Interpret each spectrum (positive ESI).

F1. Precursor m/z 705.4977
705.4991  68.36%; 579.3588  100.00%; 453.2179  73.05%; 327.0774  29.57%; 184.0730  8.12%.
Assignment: Ion formula probably C45H70O4P+. A better scan would help confirm this. Retention 3894 s.
Candidates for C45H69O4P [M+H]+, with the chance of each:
  5% tris(4-nonylphenyl) phosphate, CCCCCCCCCc1ccc(OP(=O)(Oc2ccc(CCCCCCCCC)cc2)Oc2ccc(CCCCCCCCC)cc2)cc1
  5% tris(2-nonylphenyl) phosphate, CCCCCCCCCc1ccccc1OP(=O)(Oc1ccccc1CCCCCCCCC)Oc1ccccc1CCCCCCCCC
  90% something else

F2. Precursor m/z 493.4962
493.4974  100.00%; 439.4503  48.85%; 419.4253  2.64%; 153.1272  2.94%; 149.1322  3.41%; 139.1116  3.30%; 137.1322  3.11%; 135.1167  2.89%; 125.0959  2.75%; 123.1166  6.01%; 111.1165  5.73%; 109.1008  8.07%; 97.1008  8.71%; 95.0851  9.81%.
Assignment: Ion formula probably C33H65O2+. A better scan would help confirm this. Retention 3896 s.

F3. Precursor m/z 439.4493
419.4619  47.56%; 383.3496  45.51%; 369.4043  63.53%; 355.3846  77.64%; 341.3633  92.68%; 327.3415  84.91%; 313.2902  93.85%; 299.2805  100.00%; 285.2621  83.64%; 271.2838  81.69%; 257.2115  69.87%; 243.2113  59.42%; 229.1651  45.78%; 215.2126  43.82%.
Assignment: Ion formula probably C29H59O2+. A better scan would help confirm this. Some main peaks are unassigned, so the spectrum may be mixed. Retention 3897 s.

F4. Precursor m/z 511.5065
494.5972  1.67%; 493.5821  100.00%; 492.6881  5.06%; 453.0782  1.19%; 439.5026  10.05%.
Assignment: Ion formula C33H67O3+; adduct and structure open. A better scan would help confirm this. Some main peaks are unassigned, so the spectrum may be mixed. Retention 3897 s.

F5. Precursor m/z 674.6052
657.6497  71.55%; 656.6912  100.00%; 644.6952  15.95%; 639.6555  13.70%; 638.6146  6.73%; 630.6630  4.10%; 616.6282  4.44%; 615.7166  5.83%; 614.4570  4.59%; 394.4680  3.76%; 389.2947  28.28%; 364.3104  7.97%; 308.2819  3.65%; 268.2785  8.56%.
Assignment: Ion formula probably C43H80NO4+. A better scan would help confirm this. Retention 3899 s.

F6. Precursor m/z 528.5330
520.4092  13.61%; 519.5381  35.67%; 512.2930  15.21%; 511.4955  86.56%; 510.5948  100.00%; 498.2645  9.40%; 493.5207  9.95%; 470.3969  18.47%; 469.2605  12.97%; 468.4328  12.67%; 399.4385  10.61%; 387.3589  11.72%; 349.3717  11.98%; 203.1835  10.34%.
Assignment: Ion formula probably C33H70NO3+. A better scan would help confirm this. Retention 3902 s.

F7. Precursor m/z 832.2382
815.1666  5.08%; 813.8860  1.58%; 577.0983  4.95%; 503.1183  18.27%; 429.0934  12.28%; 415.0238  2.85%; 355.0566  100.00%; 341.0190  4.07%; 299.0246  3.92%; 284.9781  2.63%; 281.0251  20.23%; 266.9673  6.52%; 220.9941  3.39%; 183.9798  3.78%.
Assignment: Likely siloxane background ion. A better scan would help confirm this. Retention 3908 s.

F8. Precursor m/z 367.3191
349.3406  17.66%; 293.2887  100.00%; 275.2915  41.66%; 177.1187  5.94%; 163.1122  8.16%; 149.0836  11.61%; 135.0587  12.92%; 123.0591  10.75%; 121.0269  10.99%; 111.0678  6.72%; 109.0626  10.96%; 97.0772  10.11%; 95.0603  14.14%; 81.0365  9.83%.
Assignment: Ion formula C23H43O3+; adduct and structure open. A better scan would help confirm this. Retention 3910 s.

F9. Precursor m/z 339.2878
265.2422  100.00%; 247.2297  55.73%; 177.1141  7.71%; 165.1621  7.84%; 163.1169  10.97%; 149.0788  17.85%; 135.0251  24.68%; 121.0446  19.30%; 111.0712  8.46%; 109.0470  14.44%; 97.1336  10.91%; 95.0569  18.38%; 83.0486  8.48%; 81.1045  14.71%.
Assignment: Ion formula C21H39O3+; adduct and structure open. A better scan would help confirm this. Retention 3914 s.

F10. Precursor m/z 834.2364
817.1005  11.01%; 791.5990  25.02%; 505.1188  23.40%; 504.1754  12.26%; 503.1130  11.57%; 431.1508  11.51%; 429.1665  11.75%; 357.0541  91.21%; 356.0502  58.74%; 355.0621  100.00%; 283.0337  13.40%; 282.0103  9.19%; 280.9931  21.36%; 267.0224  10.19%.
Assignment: Likely siloxane background ion. A better scan would help confirm this. Retention 3915 s.

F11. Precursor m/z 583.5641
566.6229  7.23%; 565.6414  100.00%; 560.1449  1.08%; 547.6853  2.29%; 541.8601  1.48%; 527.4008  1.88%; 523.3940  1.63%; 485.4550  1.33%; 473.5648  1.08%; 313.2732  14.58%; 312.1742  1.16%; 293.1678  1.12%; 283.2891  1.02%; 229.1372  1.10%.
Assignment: Ion formula probably C37H75O4+. A better scan would help confirm this. Some main peaks are unassigned, so the spectrum may be mixed. Retention 3919 s.

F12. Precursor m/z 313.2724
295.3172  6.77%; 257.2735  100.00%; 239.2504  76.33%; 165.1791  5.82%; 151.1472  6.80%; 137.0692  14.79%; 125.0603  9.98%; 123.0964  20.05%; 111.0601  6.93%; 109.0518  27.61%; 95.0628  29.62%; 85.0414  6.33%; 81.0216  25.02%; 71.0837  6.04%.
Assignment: Ion formula probably C19H37O3+. A better scan would help confirm this. Retention 3920 s.

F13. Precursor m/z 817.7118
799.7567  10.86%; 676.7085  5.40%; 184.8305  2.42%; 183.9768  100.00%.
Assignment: Ion formula probably C47H98N2O6P+. A better scan would help confirm this. Retention 3923 s.

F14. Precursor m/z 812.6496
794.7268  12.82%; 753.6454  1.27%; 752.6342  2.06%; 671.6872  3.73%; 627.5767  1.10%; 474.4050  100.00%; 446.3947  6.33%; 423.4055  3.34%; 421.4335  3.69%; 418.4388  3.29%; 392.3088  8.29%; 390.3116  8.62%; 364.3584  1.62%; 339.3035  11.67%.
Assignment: Likely formula C47H90NO7P ([M+H]+, ion C47H91NO7P+). A better scan would help confirm this. Retention 3923 s.

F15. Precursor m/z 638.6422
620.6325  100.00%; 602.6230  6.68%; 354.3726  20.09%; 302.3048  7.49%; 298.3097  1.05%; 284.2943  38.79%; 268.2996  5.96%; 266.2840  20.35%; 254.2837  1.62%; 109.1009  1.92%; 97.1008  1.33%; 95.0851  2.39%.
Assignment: Mass differences fit H2O to 620.6325. Peaks explained: 620.6325 C41H82NO2+, 602.6230 C41H80NO+, 354.3726 C23H48NO+, 302.3048 C18H40NO2+, 284.2943 C18H38NO+, 266.2840 C18H36N+. Likely the lipid Cer 41:0;O2 (C41H83NO3, [M+H]+). Retention 3923 s.

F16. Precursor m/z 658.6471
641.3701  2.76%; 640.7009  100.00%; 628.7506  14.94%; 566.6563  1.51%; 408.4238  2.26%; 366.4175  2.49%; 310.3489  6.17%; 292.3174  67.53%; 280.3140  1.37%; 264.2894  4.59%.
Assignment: Ion formula C44H84NO2+; adduct and structure open. A better scan would help confirm this. Some main peaks are unassigned, so the spectrum may be mixed. Retention 3928 s.

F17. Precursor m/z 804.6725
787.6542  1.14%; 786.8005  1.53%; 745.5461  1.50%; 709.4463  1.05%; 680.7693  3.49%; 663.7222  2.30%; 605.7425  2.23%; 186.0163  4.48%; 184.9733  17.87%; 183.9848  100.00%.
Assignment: Ion formula probably C46H93NO7P+. What was isolated is the M+2 isotope of that ion. Retention 3931 s.

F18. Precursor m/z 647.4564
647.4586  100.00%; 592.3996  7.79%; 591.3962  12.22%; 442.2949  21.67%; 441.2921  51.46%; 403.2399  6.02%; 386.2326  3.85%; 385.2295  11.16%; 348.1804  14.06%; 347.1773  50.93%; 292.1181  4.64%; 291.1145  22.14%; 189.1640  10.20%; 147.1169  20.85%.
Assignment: Mass differences fit C4H8 to 591.3962. Fragments with one fitting formula: 147.1169 C11H15+. No formula scored well. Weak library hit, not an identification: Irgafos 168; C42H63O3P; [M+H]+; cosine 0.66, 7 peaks. Retention 3931 s.

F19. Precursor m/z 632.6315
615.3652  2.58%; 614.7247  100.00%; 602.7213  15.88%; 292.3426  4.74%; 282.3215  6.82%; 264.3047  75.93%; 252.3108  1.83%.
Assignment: Likely inorganic or metal-containing ion. Retention 3935 s.

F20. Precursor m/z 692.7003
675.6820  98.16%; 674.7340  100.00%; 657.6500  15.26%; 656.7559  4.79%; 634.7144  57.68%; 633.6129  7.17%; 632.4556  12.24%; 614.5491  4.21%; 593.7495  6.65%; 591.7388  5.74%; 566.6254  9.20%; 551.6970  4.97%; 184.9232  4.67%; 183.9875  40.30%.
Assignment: Likely inorganic or metal-containing ion. Retention 3938 s.

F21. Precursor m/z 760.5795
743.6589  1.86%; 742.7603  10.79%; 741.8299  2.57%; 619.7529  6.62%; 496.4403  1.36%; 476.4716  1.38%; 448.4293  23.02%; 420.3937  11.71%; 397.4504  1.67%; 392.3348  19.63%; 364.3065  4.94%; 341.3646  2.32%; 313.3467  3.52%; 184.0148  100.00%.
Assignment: A weak lead: PC 34:1, C42H82NO8P, [M+H]+. A better scan would help confirm this. Retention 3942 s.

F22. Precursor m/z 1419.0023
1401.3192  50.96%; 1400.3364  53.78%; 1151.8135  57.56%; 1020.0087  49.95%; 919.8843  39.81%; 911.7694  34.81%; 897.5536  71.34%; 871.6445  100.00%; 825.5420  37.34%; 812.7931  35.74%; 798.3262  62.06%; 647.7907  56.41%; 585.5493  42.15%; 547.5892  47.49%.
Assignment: Ion formula probably C77H146NO17P2+. Some main peaks are unassigned, so the spectrum may be mixed. Retention 3945 s.

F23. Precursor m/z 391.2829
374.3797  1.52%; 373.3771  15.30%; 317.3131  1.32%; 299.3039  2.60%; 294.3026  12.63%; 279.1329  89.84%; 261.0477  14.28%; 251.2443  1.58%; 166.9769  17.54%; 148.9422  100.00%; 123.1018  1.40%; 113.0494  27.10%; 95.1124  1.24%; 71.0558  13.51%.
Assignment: Ion formula probably C24H39O4+. A better scan would help confirm this. Some main peaks are unassigned, so the spectrum may be mixed. Retention 3949 s.

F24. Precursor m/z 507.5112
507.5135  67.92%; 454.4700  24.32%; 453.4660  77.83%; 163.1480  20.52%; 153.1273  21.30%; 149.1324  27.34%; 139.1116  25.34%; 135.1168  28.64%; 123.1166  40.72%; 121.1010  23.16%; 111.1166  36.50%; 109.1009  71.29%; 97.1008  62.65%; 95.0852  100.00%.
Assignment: Assigned ions: 453.4660 C30H61O2+, 109.1009 C8H13+, 97.1008 C7H13+, 95.0852 C7H11+. Ion formula probably C34H67O2+. Retention 3949 s.

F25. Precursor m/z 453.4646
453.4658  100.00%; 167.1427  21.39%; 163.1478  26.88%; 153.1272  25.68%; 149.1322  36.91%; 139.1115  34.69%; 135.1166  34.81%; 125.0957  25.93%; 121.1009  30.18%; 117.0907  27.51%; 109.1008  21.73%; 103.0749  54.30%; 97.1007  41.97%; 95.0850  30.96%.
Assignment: Fragments: 103.0749 C5H11O2+, 97.1007 C7H13+. [M+H]+ of C30H60O2; a weak lead is methyl nonacosanoate, CCCCCCCCCCCCCCCCCCCCCCCCCCCCC(=O)OC or something close to it. Likely class: Fatty Acyls. Retention 3952 s.
Candidates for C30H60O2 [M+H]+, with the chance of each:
  37% methyl nonacosanoate, CCCCCCCCCCCCCCCCCCCCCCCCCCCCC(=O)OC
  6% ethyl octacosanoate, CCCCCCCCCCCCCCCCCCCCCCCCCCCC(=O)OCC
  4% Octyl docosanoate, CCCCCCCCCCCCCCCCCCCCCC(=O)OCCCCCCCC
  53% something else

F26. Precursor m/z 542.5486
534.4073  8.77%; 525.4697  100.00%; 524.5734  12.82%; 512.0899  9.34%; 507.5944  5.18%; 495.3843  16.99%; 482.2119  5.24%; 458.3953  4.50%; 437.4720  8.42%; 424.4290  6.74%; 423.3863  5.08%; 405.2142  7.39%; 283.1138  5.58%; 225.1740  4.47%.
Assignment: Ion formula probably C34H72NO3+. A better scan would help confirm this. Some main peaks are unassigned, so the spectrum may be mixed. Retention 3955 s.

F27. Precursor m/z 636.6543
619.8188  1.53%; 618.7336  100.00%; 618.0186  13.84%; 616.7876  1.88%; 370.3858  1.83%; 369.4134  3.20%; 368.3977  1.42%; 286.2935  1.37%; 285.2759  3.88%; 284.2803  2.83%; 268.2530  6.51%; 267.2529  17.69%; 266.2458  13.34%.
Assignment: Likely inorganic or metal-containing ion. A better scan would help confirm this. Retention 3957 s.

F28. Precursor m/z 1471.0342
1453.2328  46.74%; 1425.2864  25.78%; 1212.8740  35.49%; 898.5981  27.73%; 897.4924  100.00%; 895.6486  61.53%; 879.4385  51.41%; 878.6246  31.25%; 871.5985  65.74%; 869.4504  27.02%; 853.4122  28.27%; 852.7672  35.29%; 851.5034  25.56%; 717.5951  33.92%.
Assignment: Ion formula probably C81H150NO17P2+. A better scan would help confirm this. Some main peaks are unassigned, so the spectrum may be mixed. Retention 3957 s.

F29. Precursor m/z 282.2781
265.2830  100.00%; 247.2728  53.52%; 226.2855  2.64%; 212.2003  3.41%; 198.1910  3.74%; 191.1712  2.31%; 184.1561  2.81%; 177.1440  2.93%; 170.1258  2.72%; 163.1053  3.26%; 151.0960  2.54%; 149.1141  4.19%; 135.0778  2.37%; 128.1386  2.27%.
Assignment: Ion formula C18H36NO+; adduct and structure open. A better scan would help confirm this. Some main peaks are unassigned, so the spectrum may be mixed. Retention 3965 s.

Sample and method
Source: Homo sapiens
Mass spectrometer: LTQ Orbitrap Velos
Preparation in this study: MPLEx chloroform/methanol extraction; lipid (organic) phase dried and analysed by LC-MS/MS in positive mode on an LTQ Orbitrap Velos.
Method: lipidomics, positive mode
Time: 24 hours
Material: Calu-3 2B4 cells
Treatment: MERS-CoV expressing RFP infection
Dataset: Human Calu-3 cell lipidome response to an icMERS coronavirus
